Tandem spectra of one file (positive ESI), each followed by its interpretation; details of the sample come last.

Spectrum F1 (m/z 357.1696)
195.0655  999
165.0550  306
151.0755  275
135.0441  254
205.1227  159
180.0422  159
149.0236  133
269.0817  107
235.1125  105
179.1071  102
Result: Likely formula C21H24O5 ([M+H]+, ion C21H25O5+). Confidence 0.84. Retention 11.7 min.

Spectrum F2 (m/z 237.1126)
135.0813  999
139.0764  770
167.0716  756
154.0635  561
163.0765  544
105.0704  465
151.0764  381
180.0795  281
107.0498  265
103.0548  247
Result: Precursor loses C5H8O4 to 105.0704. Retention 11.9 min.

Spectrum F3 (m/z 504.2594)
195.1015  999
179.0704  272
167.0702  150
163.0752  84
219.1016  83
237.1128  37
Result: Ion formula probably C27H38NO8+. Confidence 0.68. Retention 11.9 min.
Ranked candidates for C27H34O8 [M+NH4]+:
- 10% CCCc1c(OCCCOc2c(C)c(C)c3c(c2C)CCC(OC(=O)O)O3)ccc(C(C)=O)c1O
- 3% CCCc1c(OCCCOc2ccc3c(c2CCC)OC(OC(=O)O)CC3)ccc(C(C)=O)c1O
- 87% something else

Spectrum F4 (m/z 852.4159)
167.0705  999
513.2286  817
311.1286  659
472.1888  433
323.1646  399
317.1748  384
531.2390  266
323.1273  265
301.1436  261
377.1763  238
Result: Fragments with one fitting formula: 167.0705 C9H11O3+. Retention 12.4 min.

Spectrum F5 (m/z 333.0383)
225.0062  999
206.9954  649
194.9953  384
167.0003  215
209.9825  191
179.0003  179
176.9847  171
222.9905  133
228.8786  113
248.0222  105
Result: Formula candidates: C11H13N2O8S+ 0.27. Retention 12.7 min.

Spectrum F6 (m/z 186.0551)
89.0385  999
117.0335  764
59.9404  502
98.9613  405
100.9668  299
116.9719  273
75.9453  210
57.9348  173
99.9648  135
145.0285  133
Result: Ion formula probably C11H8NO2+. Some main peaks are unassigned, so the spectrum may be mixed. Retention 12.8 min.

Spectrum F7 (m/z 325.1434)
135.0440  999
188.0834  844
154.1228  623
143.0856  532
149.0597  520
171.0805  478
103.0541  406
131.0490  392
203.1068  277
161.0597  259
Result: Tentatively Licarin, CC=Cc1cc(OC)c2c(c1)C(C)C(c1ccc3c(c1)OCO3)O2 or a related isomer (C20H20O4, [M+H]+). Confidence 0.51. Retention 12.9 min.
Ranked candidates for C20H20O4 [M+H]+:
- 33% Licarin, CC=Cc1cc(OC)c2c(c1)C(C)C(c1ccc3c(c1)OCO3)O2
- 3% CC=Cc1cc(OC)c2c(c1)C(C)C(c1ccc3cc1OCO3)O2
- 64% something else

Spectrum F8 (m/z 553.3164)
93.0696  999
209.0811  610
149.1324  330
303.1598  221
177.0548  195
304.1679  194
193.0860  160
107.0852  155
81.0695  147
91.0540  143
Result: Ion formula probably C33H45O7+. Confidence 0.66. Retention 12.9 min.

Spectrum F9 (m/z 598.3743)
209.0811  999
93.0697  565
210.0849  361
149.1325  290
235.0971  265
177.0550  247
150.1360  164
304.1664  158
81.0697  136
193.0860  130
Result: Ion formula probably C35H52NO7+. Confidence 0.59. Retention 12.9 min.

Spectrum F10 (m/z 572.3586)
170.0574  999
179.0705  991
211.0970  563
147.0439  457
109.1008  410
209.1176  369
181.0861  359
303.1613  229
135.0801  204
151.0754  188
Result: Ion formula probably C33H50NO7+. Confidence 0.63. Retention 13.3 min.

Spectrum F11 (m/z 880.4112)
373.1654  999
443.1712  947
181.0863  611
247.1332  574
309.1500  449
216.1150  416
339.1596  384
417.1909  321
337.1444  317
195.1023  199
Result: Unknown. Retention 13.3 min.

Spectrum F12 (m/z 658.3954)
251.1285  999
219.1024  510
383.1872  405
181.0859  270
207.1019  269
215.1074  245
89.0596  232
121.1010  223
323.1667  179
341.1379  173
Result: Fragments with one fitting formula: 121.1010 C9H13+, 89.0596 C4H9O2+. Retention 13.4 min.

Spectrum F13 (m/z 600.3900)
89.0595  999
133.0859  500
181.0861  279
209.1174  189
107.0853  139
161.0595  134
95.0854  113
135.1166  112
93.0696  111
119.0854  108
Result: Ion formula probably C35H54NO7+. Confidence 0.79. Retention 13.4 min.

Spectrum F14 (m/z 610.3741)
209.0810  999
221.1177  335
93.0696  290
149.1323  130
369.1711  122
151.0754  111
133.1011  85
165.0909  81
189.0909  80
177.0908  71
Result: Ion formula probably C36H52NO7+. Confidence 0.59. Retention 13.6 min.

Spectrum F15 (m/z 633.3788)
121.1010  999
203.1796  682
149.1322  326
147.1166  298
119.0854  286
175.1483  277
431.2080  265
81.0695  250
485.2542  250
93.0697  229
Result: Fragments with one fitting formula: 149.1322 C11H17+, 147.1166 C11H15+, 121.1010 C9H13+, 119.0854 C9H11+, 81.0695 C6H9+. Formula candidates: C39H53O7+ 0.88. The first would be C39H52O7 as [M+H]+. Retention 13.6 min.

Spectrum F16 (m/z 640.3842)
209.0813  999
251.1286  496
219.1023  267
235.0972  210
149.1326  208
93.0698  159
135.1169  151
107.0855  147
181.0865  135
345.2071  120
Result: Likely formula C37H50O8 ([M+NH4]+, ion C37H54NO8+). Confidence 0.87. Retention 13.7 min.

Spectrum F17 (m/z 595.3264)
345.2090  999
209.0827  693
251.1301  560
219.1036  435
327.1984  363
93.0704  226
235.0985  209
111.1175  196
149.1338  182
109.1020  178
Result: No confident match or formula. Retention 13.7 min.

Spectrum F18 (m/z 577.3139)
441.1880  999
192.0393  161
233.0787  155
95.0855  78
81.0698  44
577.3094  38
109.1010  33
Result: Fragments with one fitting formula: 95.0855 C7H11+. Formula candidates: C33H46NaO7+ 0.49. Retention 13.7 min.

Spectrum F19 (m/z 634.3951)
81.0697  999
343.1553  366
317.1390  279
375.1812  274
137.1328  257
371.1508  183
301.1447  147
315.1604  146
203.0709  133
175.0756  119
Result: Ion formula probably C35H56NO9+. Confidence 0.59. Retention 13.8 min.

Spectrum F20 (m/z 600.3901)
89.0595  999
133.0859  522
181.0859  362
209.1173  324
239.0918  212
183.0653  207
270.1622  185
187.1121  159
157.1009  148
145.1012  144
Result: Ion formula probably C35H54NO7+. Confidence 0.61. Retention 13.8 min.

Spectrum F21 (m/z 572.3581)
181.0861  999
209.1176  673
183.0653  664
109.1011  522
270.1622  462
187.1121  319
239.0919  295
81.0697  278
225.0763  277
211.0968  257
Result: Ion formula probably C33H50NO7+. This scan alone may not settle the call. Confidence 0.78. Retention 13.9 min.

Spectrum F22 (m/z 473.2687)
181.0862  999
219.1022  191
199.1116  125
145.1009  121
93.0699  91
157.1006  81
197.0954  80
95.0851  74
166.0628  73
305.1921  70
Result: Fragments with one fitting formula: 157.1006 C12H13+, 145.1009 C11H13+, 95.0851 C7H11+, 93.0699 C7H9+. Retention 13.9 min.

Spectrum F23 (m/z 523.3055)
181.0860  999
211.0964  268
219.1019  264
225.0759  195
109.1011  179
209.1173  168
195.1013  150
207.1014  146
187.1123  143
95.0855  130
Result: Fragments with one fitting formula: 109.1011 C8H13+, 95.0855 C7H11+. Formula candidates: C32H43O6+ 0.87. Retention 13.9 min.

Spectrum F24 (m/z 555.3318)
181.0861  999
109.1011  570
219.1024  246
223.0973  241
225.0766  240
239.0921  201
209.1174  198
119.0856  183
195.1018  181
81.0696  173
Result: Ion formula probably C33H47O7+. Confidence 0.57. Retention 13.9 min.

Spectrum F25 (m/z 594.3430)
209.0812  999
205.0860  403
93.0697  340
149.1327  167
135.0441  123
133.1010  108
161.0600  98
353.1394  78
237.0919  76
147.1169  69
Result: Ion formula probably C33H49NNaO7+. This ion alone may not settle the call. Confidence 0.63. Retention 14.0 min.

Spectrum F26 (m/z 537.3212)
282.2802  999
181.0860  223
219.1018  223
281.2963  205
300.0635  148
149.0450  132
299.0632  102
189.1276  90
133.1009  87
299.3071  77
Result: Fragments with one fitting formula: 133.1009 C10H13+. Retention 14.2 min.

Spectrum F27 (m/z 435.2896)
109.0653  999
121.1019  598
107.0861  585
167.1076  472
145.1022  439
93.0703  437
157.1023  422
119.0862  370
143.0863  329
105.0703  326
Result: Fragments with one fitting formula: 93.0703 C7H9+. Retention 14.2 min.

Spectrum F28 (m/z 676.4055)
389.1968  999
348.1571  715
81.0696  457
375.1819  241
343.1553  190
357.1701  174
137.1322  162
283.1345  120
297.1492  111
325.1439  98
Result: Fragments with one fitting formula: 137.1322 C10H17+, 81.0696 C6H9+. Retention 14.2 min.

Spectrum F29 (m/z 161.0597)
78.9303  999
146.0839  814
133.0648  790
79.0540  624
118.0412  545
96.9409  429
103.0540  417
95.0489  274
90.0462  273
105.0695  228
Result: Precursor loses CO to 133.0648. The ion is C10H9O2+. Likely class: Cinnamic acids and derivatives. Confidence 1.00. Retention 14.3 min.

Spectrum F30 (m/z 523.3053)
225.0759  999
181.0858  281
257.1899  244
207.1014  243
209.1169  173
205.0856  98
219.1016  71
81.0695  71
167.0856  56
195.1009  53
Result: Fragments with one fitting formula: 167.0856 C13H11+, 81.0695 C6H9+. Formula candidates: C32H43O6+ 0.83. Retention 14.3 min.

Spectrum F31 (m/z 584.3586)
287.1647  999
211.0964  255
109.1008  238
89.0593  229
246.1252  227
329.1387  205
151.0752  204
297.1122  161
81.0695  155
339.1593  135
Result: Ion formula probably C34H50NO7+. Confidence 0.59. Retention 14.4 min.

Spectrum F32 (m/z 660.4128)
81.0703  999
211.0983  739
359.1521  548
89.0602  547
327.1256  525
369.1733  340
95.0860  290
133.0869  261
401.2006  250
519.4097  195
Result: Fragments with one fitting formula: 81.0703 C6H9+. Retention 14.4 min.

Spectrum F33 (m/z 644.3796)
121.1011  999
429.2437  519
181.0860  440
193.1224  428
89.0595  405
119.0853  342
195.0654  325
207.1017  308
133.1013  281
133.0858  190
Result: Ion formula probably C36H54NO9+. Confidence 0.58. Retention 14.5 min.
Ranked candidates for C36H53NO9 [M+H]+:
- 31% Ganefromycin epsilon, CC=CC=CC1OC(O)(C(C)C(=O)NCC=CC=C(C)C(OC)C(C)C2CC(O)C(C=CC=CC=CC(=O)O)O2)CC(O)C1(C)C
- 69% something else

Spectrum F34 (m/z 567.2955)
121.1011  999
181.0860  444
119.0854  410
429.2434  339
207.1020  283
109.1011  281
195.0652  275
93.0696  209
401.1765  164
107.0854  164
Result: Ion formula probably C33H43O8+. Confidence 0.84. Retention 14.5 min.

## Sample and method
Species: Piper
Instrument: Orbitrap ID-X
Preparation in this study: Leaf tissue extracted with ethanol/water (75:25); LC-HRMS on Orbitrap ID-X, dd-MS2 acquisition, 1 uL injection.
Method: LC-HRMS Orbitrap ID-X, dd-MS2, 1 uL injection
Material: leaf
Extract: ethanol/water 75:25
Data set: Piper Plants LC-HRMS Screening
